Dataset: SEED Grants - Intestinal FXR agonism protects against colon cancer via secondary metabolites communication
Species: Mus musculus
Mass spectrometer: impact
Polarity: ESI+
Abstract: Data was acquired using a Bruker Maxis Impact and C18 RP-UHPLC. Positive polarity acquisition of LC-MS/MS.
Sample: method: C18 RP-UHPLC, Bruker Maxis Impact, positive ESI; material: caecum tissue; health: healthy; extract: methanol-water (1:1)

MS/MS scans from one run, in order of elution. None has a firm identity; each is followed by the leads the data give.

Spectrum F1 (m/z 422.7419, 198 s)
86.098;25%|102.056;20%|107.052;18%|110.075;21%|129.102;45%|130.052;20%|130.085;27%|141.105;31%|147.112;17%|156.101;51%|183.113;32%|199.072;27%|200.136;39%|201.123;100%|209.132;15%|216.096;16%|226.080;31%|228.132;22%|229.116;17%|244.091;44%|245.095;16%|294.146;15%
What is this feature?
Small ions: 147.112 C6H15N2O2+, 102.056 C4H8NO2+.

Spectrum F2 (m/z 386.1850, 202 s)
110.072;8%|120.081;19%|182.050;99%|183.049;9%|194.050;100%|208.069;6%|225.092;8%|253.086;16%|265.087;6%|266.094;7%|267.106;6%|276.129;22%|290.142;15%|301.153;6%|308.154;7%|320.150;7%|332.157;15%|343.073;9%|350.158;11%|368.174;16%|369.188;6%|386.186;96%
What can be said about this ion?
Losses from the precursor: H2O to 368.174. Small ions: 120.081 C8H10N+. Commonly read as 120.081 (phenylalanine immonium), though other structures fit.

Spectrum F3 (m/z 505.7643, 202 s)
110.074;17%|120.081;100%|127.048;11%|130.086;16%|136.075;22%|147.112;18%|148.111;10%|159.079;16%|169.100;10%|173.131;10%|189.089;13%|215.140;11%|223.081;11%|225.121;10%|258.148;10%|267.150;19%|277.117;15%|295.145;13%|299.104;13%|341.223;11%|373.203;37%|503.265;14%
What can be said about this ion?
Small ions: 147.112 C6H15N2O2+, 120.081 C8H10N+. Commonly read as 120.081 (phenylalanine immonium), though other structures fit.

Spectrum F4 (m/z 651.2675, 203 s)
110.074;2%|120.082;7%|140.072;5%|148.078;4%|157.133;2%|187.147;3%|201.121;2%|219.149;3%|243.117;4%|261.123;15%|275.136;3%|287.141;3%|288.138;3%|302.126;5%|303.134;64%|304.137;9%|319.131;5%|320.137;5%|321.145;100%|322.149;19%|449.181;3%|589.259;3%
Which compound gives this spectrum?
Best ion formula, uncertain: C33H39N4O10+. Confidence 0.64.
Assigned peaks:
  m/z 120.082 C8H10N+
  m/z 243.117 C19H15+
  m/z 261.123 C14H17N2O3+
  m/z 302.126 C13H20NO7+
  m/z 303.134 C16H19N2O4+
  m/z 321.145 C16H21N2O5+

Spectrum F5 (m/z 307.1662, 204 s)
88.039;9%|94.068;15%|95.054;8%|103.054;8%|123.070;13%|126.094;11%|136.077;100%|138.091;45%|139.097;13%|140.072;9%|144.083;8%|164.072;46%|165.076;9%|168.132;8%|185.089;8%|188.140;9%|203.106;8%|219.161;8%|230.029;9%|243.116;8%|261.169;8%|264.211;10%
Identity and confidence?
Best ion formula, uncertain: C16H23N2O4+. Confidence 0.66.
Assigned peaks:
  m/z 88.039 C3H6NO2+
  m/z 103.054 C8H7+
  m/z 136.077 C8H10NO+
  m/z 138.091 C8H12NO+
  m/z 140.072 C7H10NO2+
  m/z 164.072 C9H10NO2+
  m/z 203.106 C13H15O2+

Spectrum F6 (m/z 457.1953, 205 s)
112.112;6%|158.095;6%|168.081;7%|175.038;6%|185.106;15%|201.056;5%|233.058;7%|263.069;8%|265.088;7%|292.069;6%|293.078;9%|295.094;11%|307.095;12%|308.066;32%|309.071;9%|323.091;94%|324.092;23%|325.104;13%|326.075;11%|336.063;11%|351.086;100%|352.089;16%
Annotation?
Best ion formula, uncertain: C24H29N2O7+.

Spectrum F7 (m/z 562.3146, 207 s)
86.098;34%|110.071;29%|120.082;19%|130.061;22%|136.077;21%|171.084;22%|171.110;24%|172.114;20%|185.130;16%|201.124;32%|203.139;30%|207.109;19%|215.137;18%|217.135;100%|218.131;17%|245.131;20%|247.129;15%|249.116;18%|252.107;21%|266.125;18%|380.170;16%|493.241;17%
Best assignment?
Small ions: 120.082 C8H10N+, 110.071 C5H8N3+. Commonly read as 120.082 (phenylalanine immonium), 110.071 (histidine immonium), though other structures fit.

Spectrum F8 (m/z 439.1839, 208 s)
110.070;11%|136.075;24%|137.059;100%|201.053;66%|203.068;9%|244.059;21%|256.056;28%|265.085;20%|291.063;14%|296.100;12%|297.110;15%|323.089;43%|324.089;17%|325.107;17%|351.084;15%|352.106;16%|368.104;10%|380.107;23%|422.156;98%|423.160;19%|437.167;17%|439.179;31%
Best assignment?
Ranked ion formulas (unconfirmed): C19H27N4O8+ (score 0.25, explains 89%).

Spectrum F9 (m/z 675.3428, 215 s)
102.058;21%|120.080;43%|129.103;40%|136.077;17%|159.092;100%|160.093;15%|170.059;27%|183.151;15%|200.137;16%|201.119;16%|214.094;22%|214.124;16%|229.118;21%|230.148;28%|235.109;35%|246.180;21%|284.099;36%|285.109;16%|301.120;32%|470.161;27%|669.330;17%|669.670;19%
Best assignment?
Small ions: 136.077 C8H10NO+, 129.103 C6H13N2O+, 120.080 C8H10N+. Commonly read as 136.077 (tyrosine immonium), 120.080 (phenylalanine immonium), though other structures fit.

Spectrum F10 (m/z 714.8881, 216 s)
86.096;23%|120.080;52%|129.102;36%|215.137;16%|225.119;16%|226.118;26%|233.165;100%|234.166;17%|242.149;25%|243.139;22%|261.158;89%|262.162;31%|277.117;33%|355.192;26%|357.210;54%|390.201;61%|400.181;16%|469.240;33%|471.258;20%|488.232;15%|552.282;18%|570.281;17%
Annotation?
Small ions: 120.080 C8H10N+, 86.096 C5H12N+. Commonly read as 120.080 (phenylalanine immonium), 86.096 (leucine or isoleucine immonium), though other structures fit.

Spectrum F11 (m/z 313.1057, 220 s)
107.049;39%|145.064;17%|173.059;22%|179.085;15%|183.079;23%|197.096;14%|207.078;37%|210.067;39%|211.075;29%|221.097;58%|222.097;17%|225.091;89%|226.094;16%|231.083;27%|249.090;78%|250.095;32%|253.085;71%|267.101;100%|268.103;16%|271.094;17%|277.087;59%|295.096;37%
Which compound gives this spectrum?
Ion C18H17O5+, likely [M+H]+ of C18H16O5; structure open. Confidence 0.88.
Assigned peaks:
  m/z 107.049 C7H7O+
  m/z 145.064 C10H9O+
  m/z 173.059 C11H9O2+
  m/z 179.085 C14H11+
  m/z 197.096 C14H13O+
  m/z 210.067 C14H10O2+•
  m/z 211.075 C14H11O2+
  m/z 221.097 C16H13O+
  m/z 225.091 C15H13O2+
  m/z 249.090 C17H13O2+
  m/z 253.085 C16H13O3+
  m/z 267.101 C17H15O3+
  m/z 277.087 C18H13O3+
  m/z 295.096 C18H15O4+

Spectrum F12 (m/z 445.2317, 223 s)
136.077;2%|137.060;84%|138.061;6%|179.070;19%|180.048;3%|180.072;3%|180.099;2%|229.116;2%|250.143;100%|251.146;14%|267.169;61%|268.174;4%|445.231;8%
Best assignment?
[M+H]+ of C24H32N2O6; best candidate, uncertain: JBIR-94, COc1cc(CCC(=O)NCCCCNC(=O)CCc2ccc(O)c(OC)c2)ccc1O. Likely class: Phenols. Confidence 0.66.
Assigned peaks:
  m/z 137.060 C8H9O2+
  m/z 179.070 C10H11O3+
  m/z 250.143 C14H20NO3+
  m/z 445.231 precursor
Ranked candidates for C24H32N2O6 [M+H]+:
  66% JBIR-94, COc1cc(CCC(=O)NCCCCNC(=O)CCc2ccc(O)c(OC)c2)ccc1O
  34% none of these

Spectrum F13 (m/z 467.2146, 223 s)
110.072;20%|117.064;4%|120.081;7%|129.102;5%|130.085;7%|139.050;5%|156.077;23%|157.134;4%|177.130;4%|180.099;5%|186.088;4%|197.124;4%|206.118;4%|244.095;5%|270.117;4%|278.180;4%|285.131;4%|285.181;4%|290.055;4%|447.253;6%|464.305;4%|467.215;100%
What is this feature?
Best ion formula, uncertain: C24H32N2NaO6+. This ion alone may not settle the call. Confidence 0.72.
Assigned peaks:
  m/z 120.081 C8H10N+
  m/z 129.102 C6H13N2O+
  m/z 139.050 C6H7N2O2+
  m/z 157.134 C8H17N2O+
  m/z 180.099 C8H15NNaO2+
  m/z 186.088 C10H13NNaO+
  m/z 206.118 C12H16NO2+
  m/z 244.095 C12H15NNaO3+
  m/z 285.131 C12H22NaO6+
  m/z 285.181 C14H25N2O4+
  m/z 467.215 precursor

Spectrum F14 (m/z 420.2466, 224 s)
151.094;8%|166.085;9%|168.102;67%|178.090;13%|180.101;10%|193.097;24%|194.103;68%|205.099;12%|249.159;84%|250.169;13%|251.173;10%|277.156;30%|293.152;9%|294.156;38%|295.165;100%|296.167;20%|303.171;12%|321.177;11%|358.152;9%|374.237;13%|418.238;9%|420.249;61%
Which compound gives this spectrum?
Best ion formula, uncertain: C22H34N3O5+. Confidence 0.75.
Assigned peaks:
  m/z 168.102 C9H14NO2+
  m/z 180.101 C10H14NO2+
  m/z 193.097 C10H13N2O2+
  m/z 194.103 C7H16NO5+
  m/z 205.099 C11H13N2O2+
  m/z 249.159 C14H21N2O2+
  m/z 250.169 C14H22N2O2+•
  m/z 277.156 C15H21N2O3+
  m/z 293.152 C20H21O2+
  m/z 295.165 C15H23N2O4+
  m/z 303.171 C17H23N2O3+
  m/z 420.249 precursor

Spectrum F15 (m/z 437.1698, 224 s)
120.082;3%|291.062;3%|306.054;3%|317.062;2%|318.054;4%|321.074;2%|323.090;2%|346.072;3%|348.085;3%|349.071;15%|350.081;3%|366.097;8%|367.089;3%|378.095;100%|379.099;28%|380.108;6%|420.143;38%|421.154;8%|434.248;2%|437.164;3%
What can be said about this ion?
Losses from the precursor: NH3 to 420.143, C3H9N to 378.095. Ranked ion formulas (unconfirmed): C24H25N2O6+ (score 0.70, explains 71%); C16H29N4O8S+ (score 0.24, explains 74%). Under C24H25N2O6+: main product ions: 420.143 C24H22NO6+, 378.095 C21H16NO6+, 366.097 C20H16NO6+, 349.071 C20H13O6+.

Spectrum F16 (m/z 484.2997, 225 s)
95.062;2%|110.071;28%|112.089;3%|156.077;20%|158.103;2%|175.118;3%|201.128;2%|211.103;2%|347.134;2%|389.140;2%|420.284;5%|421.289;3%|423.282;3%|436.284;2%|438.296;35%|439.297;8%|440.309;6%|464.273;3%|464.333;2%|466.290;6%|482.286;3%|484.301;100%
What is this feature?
Best ion formula, uncertain: C24H42N3O7+. Likely class: Carboxylic acids and derivatives. Confidence 0.66.
Assigned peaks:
  m/z 110.071 C5H8N3+
  m/z 156.077 C6H10N3O2+
  m/z 201.128 C14H17O+
  m/z 438.296 C23H40N3O5+
  m/z 466.290 C24H40N3O6+
  m/z 484.301 precursor

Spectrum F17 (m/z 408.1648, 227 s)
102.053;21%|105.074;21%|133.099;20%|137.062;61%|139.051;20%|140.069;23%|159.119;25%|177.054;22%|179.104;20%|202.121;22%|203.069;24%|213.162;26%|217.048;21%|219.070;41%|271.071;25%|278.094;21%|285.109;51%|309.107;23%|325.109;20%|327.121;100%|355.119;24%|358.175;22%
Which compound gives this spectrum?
Best ion formula, uncertain: C20H26NO8+. A better scan would help confirm this.

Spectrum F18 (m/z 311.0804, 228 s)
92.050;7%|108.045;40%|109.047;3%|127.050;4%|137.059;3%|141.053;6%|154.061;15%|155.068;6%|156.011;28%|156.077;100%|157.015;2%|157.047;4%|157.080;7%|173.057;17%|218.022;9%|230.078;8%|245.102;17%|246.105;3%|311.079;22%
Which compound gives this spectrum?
[M+H]+ of C12H14N4O4S, probably Sulfadimethoxine, COc1cc(NS(=O)(=O)c2ccc(N)cc2)nc(OC)n1. Likely class: Benzene and substituted derivatives. Confidence 0.78.
Assigned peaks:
  m/z 92.050 C6H6N+ from *c1ccc(N)cc1
  m/z 108.045 C6H6NO+
  m/z 154.061 C6H8N3O2+ from *Nc1cc(OC)nc(OC)n1
  m/z 156.011 C6H6NO2S+ from *S(=O)(=O)c1ccc(N)cc1
  m/z 156.077 C6H10N3O2+ from *Nc1cc(OC)nc(OC)n1
  m/z 218.022 C6H8N3O4S+ from *S(=O)(=O)Nc1cc(OC)nc(OC)n1
  m/z 245.102 C12H13N4O2+
  m/z 311.079 precursor
Ranked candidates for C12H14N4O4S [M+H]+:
  78% Sulfadimethoxine, COc1cc(NS(=O)(=O)c2ccc(N)cc2)nc(OC)n1
  9% sulphamoprine, COc1cc(OC)nc(NS(=O)(=O)c2ccc(N)cc2)n1
  5% Sulfadoxine, COc1ncnc(NS(=O)(=O)c2ccc(N)cc2)c1OC
  8% none of these

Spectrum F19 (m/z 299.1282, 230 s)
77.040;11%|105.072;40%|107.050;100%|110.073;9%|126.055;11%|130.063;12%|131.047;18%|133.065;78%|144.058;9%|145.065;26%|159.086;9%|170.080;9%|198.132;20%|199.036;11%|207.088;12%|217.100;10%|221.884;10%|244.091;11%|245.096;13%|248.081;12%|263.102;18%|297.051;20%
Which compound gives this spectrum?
The ion is C18H19O4+.

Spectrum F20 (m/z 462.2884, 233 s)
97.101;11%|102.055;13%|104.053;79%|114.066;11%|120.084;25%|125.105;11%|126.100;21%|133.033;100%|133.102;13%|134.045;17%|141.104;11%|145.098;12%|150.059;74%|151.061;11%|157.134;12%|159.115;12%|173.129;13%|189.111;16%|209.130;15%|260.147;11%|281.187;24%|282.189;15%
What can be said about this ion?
Best ion formula, uncertain: C23H44NO6S+. Confidence 0.54.
Assigned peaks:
  m/z 97.101 C7H13+
  m/z 102.055 C4H8NO2+
  m/z 104.053 C4H10NS+
  m/z 120.084 C5H14NS+
  m/z 133.033 C5H9O2S+
  m/z 133.102 C10H13+
  m/z 134.045 C4H8NO4+
  m/z 150.059 C5H12NO2S+
  m/z 189.111 C9H17O4+
  m/z 282.189 C16H28NOS+

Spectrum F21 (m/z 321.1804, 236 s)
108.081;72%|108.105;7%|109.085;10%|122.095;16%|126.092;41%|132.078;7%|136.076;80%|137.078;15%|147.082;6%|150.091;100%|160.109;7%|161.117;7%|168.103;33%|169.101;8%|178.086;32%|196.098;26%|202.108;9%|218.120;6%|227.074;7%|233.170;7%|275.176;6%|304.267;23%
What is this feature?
Ion C17H25N2O4+, likely [M+H]+ of C17H24N2O4; structure open. Confidence 0.86.
Assigned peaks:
  m/z 108.081 C7H10N+
  m/z 126.092 C7H12NO+
  m/z 136.076 C8H10NO+
  m/z 150.091 C9H12NO+
  m/z 161.117 C8H17O3+
  m/z 169.101 C13H13+
  m/z 178.086 C10H12NO2+
  m/z 196.098 C10H14NO3+
  m/z 202.108 C9H16NO4+
  m/z 275.176 C16H23N2O2+

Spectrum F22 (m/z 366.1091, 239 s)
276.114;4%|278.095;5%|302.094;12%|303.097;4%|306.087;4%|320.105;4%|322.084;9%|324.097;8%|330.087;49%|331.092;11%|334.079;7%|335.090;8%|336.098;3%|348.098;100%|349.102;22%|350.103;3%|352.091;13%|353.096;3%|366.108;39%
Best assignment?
Best ion formula, uncertain: C19H16N3O5+. Confidence 0.54.
Assigned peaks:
  m/z 276.114 C17H14N3O+
  m/z 302.094 C18H12N3O2+
  m/z 322.084 C17H12N3O4+
  m/z 324.097 C17H14N3O4+
  m/z 330.087 C19H12N3O3+
  m/z 348.098 C19H14N3O4+
  m/z 366.108 precursor
